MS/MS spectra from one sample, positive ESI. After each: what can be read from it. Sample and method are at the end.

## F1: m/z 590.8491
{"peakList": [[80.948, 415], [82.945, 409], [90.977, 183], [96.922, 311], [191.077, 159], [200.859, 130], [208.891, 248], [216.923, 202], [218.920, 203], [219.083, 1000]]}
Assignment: Likely inorganic or metal-containing ion. Estimated probability 0.65. Retention 0.6 min.

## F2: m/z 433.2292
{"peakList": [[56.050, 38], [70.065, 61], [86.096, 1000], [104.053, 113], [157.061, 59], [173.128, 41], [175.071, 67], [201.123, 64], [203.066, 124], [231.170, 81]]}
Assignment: C18H33N4O8+; most likely C18H32N4O8 as [M+H]+. No structure assigned. Estimated probability 0.71. Retention 2.9 min.
Peaks: 231.170 C11H23N2O3+ | 203.066 C7H11N2O5+ | 201.123 C9H17N2O3+ | 175.071 C6H11N2O4+ | 173.128 C8H17N2O2+ | 157.061 C6H9N2O3+ | 86.096 C5H12N+ | 70.065 C4H8N+

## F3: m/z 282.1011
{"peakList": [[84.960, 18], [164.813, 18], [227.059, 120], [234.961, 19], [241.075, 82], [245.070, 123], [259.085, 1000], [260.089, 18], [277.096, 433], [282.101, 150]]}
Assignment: Likely metal adduct ion. Estimated probability 0.72. Retention 4.9 min.

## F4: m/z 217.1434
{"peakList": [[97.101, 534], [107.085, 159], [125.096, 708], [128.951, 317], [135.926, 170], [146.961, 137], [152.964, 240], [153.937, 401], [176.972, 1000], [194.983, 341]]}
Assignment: Composition C11H21O4+; not identified further. Much of the strong signal is not assigned to this ion. Retention 5.3 min.

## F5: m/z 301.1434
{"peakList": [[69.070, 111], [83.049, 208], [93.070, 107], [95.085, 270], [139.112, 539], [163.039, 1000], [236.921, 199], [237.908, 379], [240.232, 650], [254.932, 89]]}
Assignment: Ion formula probably C18H21O4+. Estimated probability 0.82. Retention 5.5 min.
Peaks: 163.039 C9H7O3+ | 139.112 C9H15O+ | 95.085 C7H11+ | 93.070 C7H9+ | 83.049 C5H7O+ | 69.070 C5H9+

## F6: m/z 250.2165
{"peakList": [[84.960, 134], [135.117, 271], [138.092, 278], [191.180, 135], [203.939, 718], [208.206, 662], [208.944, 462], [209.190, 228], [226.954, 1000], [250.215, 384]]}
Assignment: Composition C16H28NO+; not identified further. Retention 6.2 min.

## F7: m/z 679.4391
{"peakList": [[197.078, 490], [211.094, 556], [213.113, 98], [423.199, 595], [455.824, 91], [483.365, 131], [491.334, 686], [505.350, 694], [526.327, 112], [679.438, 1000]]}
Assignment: Ion formula probably C36H64NaO10+. Retention 9.1 min.
Peaks: 679.438 C36H64NaO10+ (precursor) | 505.350 C28H50NaO6+ | 491.334 C27H48NaO6+ | 483.365 C26H52NaO6+ | 423.199 C20H32NaO8+ | 213.113 C11H17O4+ | 211.094 C9H16NaO4+ | 197.078 C8H14NaO4+

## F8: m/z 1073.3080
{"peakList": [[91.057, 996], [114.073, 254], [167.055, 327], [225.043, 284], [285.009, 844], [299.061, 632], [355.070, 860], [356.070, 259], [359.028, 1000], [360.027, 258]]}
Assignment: Likely siloxane background ion. Estimated probability 0.95. Retention 9.6 min.

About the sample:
Species named by the depositors: Mammalia
Mass spectrometer: Q Exactive
Sample: extract: 50% methanol; method: LC-MS/MS, Q Exactive, DDA; material: in vitro digested food
Study: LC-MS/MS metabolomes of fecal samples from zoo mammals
Keywords: Feces
Accession: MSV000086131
